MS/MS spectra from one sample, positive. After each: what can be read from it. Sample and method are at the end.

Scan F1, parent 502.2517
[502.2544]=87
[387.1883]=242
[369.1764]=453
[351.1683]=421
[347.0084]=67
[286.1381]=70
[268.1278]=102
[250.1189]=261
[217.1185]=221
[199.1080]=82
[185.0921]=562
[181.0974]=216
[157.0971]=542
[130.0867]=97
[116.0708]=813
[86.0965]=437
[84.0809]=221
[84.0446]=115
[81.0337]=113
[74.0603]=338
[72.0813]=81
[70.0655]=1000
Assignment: Low-mass fragments fit 116.0708 C5H10NO2+, 86.0965 C5H12N+, 84.0809 C5H10N+, 74.0603 C3H8NO+, 70.0655 C4H8N+. Commonly read as 86.0965 (leucine or isoleucine immonium), 84.0809 (lysine or pipecolate immonium), 70.0655 (proline immonium), though other structures fit. No confident formula. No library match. It comes off at 0.5 min.

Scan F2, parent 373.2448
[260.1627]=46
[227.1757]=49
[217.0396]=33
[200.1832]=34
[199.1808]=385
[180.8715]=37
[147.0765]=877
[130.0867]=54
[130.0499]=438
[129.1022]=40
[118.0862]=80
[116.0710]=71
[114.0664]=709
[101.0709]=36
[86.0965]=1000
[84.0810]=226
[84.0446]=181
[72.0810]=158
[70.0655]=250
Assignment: Fragments: 147.0765 C5H11N2O3+, 86.0965 C5H12N+. [M+H]+ of C17H32N4O5; a weak lead is Ile-Ile-Gln, CCC(C)C(N)C(=O)NC(C(=O)NC(CCC(N)=O)C(=O)O)C(C)CC or something close to it. It comes off at 0.6 min.
Structure candidates for C17H32N4O5 [M+H]+, most likely first: Ile-Ile-Gln, CCC(C)C(N)C(=O)NC(C(=O)NC(CCC(N)=O)C(=O)O)C(C)CC 0.12 | Ile-Leu-Gln, CCC(C)C(N)C(=O)NC(CC(C)C)C(=O)NC(CCC(N)=O)C(=O)O 0.04 | Leu-Leu-Gln, CC(C)CC(N)C(=O)NC(CC(C)C)C(=O)NC(CCC(N)=O)C(=O)O 0.03 | none of these 0.81

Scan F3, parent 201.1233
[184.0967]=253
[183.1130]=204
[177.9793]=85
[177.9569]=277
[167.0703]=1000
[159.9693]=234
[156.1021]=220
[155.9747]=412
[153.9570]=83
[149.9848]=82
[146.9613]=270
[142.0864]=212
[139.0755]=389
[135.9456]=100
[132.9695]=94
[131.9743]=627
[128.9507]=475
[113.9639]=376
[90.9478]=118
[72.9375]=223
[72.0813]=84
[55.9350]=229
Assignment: Losses from the precursor: NH3 to 184.0967, H2O to 183.1130, CH3NO to 156.1021. Peaks explained: 184.0967 C9H14NO3+, 139.0755 C8H11O2+. Ion formula probably C9H17N2O3+. Some main peaks are unassigned, so the spectrum may be mixed. It comes off at 1.1 min.

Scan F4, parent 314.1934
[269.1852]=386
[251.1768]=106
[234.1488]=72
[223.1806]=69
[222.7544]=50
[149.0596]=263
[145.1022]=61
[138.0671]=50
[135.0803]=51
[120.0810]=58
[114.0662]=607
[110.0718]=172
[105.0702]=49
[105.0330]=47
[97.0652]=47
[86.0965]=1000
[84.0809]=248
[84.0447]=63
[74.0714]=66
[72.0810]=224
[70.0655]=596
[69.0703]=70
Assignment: Low-mass fragments fit 114.0662 C4H8N3O+, 86.0965 C5H12N+, 84.0809 C5H10N+, 72.0810 C4H10N+, 70.0655 C4H8N+. Commonly read as 86.0965 (leucine or isoleucine immonium), 84.0809 (lysine or pipecolate immonium), 70.0655 (proline immonium), though other structures fit. No confident formula. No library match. It comes off at 2.5 min.

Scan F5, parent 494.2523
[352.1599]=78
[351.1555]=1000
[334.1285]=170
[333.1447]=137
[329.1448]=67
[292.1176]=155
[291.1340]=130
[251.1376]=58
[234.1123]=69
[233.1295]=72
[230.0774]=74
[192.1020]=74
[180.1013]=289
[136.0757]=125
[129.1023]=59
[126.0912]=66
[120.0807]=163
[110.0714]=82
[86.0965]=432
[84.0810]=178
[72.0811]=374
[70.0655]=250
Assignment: Fragment formulas: 351.1555 C17H23N2O6+, 180.1013 C10H14NO2+, 86.0965 C5H12N+, 84.0810 C5H10N+, 72.0811 C4H10N+, 70.0655 C4H8N+. Ion formula probably C24H36N3O8+. It comes off at 2.5 min.

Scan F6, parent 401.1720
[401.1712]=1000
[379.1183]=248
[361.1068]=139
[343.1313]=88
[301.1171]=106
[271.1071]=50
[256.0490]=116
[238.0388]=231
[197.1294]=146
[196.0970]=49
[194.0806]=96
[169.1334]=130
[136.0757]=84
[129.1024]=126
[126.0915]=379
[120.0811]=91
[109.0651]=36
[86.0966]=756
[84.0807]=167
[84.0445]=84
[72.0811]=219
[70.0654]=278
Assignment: Low-mass fragments fit 126.0915 C7H12NO+, 86.0966 C5H12N+, 84.0807 C5H10N+, 72.0811 C4H10N+, 70.0654 C4H8N+. Commonly read as 86.0966 (leucine or isoleucine immonium), 84.0807 (lysine or pipecolate immonium), 70.0654 (proline immonium), though other structures fit. Candidate ion formulas, none certain: C21H25N2O6+ (score 0.13, explains 79%). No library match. It comes off at 2.8 min.

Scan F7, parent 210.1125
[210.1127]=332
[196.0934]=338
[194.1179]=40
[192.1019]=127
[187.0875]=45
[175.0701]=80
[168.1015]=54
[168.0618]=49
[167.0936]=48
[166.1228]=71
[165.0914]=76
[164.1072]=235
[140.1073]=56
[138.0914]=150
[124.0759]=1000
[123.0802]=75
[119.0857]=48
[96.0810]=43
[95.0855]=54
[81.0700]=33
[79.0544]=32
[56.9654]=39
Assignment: Losses from the precursor: H2O to 192.1019, CH2O2 to 164.1072. Fragments: 192.1019 C11H14NO2+, 164.1072 C10H14NO+, 138.0914 C8H12NO+, 124.0759 C7H10NO+. Ion C11H16NO3+, likely [M+H]+ of C11H15NO3; structure open. It comes off at 3.2 min.

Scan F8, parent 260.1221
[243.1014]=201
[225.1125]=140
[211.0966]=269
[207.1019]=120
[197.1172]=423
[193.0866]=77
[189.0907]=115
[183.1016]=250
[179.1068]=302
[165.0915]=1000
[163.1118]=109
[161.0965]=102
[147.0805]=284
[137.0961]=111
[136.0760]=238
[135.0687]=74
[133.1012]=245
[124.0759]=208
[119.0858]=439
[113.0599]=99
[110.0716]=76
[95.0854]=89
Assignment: Low-mass fragments fit 133.1012 C10H13+, 119.0858 C9H11+, 95.0854 C7H11+. No confident formula. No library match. It comes off at 3.5 min.

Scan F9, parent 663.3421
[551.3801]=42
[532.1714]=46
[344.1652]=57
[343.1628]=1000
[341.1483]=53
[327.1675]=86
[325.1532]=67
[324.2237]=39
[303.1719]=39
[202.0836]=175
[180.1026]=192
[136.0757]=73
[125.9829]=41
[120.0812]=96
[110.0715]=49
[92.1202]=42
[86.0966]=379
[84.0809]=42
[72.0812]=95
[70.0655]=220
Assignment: Low-mass fragments fit 136.0757 C8H10NO+, 120.0812 C8H10N+, 86.0966 C5H12N+, 72.0812 C4H10N+, 70.0655 C4H8N+. Commonly read as 86.0966 (leucine or isoleucine immonium), 70.0655 (proline immonium), though other structures fit. No confident formula. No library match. It comes off at 3.7 min.

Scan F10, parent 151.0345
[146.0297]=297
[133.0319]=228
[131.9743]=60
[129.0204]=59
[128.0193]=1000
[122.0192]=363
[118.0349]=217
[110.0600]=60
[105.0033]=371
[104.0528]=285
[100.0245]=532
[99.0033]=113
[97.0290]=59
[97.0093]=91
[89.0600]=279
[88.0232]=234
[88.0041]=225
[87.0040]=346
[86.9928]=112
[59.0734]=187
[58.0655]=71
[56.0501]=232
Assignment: Probably not a sample metabolite as such: magnesium adduct ion, MgC5H7N2O2+. It comes off at 4.1 min.

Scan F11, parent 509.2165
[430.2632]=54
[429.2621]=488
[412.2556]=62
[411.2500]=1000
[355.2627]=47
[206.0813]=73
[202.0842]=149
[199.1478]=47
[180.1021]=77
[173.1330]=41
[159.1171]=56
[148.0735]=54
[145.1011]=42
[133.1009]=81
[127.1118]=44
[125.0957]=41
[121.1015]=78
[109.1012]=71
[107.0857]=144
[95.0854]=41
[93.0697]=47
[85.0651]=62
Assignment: Main product ions: 429.2621 C24H38NaO5+, 411.2500 C24H36NaO4+. Ion C24H38NaO8S+, likely [M+Na]+ of C24H38O8S; structure open. Likely class: Steroids and steroid derivatives. It comes off at 4.2 min.
Structure candidates for C24H38O8S [M+Na]+, most likely first: CC(CCC(=O)O)C1CCC2C3C(OS(=O)(=O)O)CC4CC(=O)CCC4(C)C3CC(O)C12C 0.07 | CC(CCC(=O)O)C1CCC2C3C(O)CC4CC(OS(=O)(=O)O)CCC4(C)C3CC(=O)C12C (in silico) 0.04 | none of these 0.89

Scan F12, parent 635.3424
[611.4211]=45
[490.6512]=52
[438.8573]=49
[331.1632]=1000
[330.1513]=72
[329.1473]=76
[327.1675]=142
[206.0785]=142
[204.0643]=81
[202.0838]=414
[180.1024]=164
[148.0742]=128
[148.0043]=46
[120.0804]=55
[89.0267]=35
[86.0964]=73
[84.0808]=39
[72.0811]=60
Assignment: Low-mass fragments fit 120.0804 C8H10N+, 86.0964 C5H12N+, 72.0811 C4H10N+. No confident formula. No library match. It comes off at 4.4 min.

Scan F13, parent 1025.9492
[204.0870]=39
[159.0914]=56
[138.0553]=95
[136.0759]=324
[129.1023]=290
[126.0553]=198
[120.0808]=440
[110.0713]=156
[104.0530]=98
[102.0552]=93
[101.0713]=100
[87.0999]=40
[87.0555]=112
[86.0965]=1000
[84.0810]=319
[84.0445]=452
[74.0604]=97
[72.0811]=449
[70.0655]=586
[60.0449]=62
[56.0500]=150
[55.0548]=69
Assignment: Low-mass fragments fit 120.0808 C8H10N+, 86.0965 C5H12N+, 84.0445 C4H6NO+, 72.0811 C4H10N+, 70.0655 C4H8N+. Commonly read as 120.0808 (phenylalanine immonium), 86.0965 (leucine or isoleucine immonium), 84.0445 (glutamate or glutamine fragment), though other structures fit. No confident formula. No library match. It comes off at 4.9 min.

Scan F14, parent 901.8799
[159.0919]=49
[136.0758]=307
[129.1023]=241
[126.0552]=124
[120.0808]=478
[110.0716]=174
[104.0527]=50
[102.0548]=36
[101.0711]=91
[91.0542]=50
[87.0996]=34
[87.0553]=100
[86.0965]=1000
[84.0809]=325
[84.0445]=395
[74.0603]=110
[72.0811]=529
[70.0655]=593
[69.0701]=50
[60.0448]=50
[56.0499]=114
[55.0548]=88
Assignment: Low-mass fragments fit 120.0808 C8H10N+, 86.0965 C5H12N+, 84.0445 C4H6NO+, 72.0811 C4H10N+, 70.0655 C4H8N+. Commonly read as 120.0808 (phenylalanine immonium), 86.0965 (leucine or isoleucine immonium), 84.0445 (glutamate or glutamine fragment), though other structures fit. No confident formula. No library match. It comes off at 5.0 min.

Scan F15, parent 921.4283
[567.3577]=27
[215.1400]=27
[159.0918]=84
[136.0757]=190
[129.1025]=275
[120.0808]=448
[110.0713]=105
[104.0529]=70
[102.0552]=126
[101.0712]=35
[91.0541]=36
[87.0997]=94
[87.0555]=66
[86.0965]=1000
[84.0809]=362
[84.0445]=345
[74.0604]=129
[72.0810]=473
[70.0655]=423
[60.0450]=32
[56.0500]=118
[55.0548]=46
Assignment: Low-mass fragments fit 120.0808 C8H10N+, 86.0965 C5H12N+, 84.0809 C5H10N+, 72.0810 C4H10N+, 70.0655 C4H8N+. Commonly read as 120.0808 (phenylalanine immonium), 86.0965 (leucine or isoleucine immonium), 84.0809 (lysine or pipecolate immonium), though other structures fit. No confident formula. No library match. It comes off at 5.1 min.

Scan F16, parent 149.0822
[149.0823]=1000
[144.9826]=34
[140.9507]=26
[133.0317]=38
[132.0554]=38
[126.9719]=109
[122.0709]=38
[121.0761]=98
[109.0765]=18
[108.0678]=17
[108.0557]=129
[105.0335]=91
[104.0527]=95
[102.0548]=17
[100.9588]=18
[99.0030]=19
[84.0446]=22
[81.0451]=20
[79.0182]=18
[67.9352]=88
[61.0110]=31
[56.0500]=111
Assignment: Losses from the precursor: NH3 to 132.0554, HCN to 122.0709. Composition C7H9N4+; not identified further. It comes off at 6.4 min.

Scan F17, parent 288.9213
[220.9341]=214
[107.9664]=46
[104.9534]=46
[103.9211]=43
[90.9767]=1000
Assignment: Reads as inorganic or metal-containing ion. It comes off at 6.9 min.

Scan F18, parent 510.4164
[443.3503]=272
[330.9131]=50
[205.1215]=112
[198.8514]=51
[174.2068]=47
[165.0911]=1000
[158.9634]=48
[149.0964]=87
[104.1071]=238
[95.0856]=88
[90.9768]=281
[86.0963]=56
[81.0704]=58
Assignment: Candidate ion formulas, none certain: C30H56NO5+ (score 0.70, explains 71%). If C30H56NO5+: fragment formulas: 443.3503 C29H47O3+, 165.0911 C10H13O2+, 104.1071 C5H14NO+. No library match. It comes off at 7.1 min.

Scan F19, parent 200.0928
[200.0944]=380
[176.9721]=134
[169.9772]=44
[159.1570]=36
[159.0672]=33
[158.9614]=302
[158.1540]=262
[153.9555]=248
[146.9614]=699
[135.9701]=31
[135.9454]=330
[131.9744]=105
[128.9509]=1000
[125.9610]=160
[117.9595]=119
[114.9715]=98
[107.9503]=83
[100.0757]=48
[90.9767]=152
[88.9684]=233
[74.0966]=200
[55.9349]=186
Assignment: Reads as inorganic or metal-containing ion. It comes off at 7.1 min.
